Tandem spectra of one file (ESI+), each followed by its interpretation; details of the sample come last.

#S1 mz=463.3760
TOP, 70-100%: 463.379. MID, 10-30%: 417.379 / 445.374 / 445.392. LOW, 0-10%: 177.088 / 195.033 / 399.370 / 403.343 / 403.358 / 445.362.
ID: Ion formula probably C29H51O4+. A better scan would help confirm this. Observed at 309 s.

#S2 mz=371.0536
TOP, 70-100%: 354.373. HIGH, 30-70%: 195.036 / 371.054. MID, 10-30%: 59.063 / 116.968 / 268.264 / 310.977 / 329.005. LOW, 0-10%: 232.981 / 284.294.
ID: Likely metal adduct ion. A better scan would help confirm this. Estimated probability 0.75. Observed at 306 s.

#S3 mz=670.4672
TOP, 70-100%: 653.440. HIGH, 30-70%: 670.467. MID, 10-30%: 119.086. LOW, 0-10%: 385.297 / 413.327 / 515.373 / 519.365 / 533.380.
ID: Ion C40H64NO7+, likely [M+NH4]+ of C40H60O7; structure open. Estimated probability 0.79. Observed at 331 s.
Chance of each structure for C40H60O7 [M+NH4]+: 30% CCCCCCCCCCCCCCCCCC(=O)OCC(O)C1OC(c2ccc(C)cc2)OC2COC(c3ccc(C)cc3)OC21; 3% CCCCCCCCCCCCCCCCCC(=O)OCC(O)C1OC(c2ccc(C)c(C)c2)OC2COC(c3ccccc3)OC21 (in silico); 3% CCCCCCCCCCCCCCCC(=O)OCC(O)C1OC(c2ccc(CC)cc2)OC2COC(c3ccc(CC)cc3)OC21 (in silico); 64% not listed
Annotated peaks: 119.086 C9H11+; 519.365 C31H51O6+ (loss of C9H13NO); 653.440 C40H61O7+ (loss of NH3); 670.467 C40H64NO7+ precursor

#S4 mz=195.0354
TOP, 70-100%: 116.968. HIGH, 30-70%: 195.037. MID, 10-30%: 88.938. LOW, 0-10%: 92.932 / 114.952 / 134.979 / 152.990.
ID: Likely inorganic or metal-containing ion. Estimated probability 0.80. Observed at 333 s.

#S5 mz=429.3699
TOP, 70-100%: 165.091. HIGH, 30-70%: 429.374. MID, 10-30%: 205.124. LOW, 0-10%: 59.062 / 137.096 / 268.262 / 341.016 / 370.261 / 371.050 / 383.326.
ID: Ion formula probably C29H49O2+. A better scan would help confirm this. Estimated probability 0.81. Observed at 320 s.
Annotated peaks: 137.096 C9H13O+; 165.091 C10H13O2+; 429.374 C29H49O2+ precursor

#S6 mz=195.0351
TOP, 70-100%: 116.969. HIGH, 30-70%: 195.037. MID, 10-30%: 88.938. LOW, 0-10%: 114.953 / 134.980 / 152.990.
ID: Likely inorganic or metal-containing ion. Estimated probability 0.80. Observed at 308 s.

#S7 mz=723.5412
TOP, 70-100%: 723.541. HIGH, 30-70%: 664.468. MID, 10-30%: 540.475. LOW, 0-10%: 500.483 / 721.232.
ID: A weak lead: SM 34:2;O2, C39H77N2O6P, [M+Na]+. Estimated probability 0.55. Observed at 322 s.
Annotated peaks: 664.468 C36H68NNaO6P+ (loss of C3H9N); 723.541 C39H77N2NaO6P+ precursor

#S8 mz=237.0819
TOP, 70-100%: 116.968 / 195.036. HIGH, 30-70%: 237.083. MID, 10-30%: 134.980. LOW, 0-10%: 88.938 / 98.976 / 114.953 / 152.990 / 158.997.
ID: Likely calcium adduct ion: CaC8H21O3S+. Estimated probability 0.93. Observed at 313 s.

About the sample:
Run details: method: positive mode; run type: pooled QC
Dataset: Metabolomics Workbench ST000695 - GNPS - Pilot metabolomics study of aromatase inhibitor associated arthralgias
